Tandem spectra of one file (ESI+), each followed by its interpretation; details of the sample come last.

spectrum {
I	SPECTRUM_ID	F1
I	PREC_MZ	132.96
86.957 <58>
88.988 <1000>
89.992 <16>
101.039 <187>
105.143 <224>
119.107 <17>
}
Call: Reads as inorganic or metal-containing ion. A better scan would help confirm this. RT 11.5 min.

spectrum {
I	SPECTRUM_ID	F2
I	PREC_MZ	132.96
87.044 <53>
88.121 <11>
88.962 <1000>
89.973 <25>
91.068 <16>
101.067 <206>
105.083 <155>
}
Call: Reads as inorganic or metal-containing ion. A better scan would help confirm this. RT 11.5 min.

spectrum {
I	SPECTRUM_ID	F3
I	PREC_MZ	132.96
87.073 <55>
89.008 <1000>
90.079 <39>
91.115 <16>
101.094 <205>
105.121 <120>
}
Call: Reads as inorganic or metal-containing ion. A better scan would help confirm this. RT 11.5 min.

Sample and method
Instrument: LTQ Orbitrap Velos (Thermo Scientific)
Run type: pooled QC
Project: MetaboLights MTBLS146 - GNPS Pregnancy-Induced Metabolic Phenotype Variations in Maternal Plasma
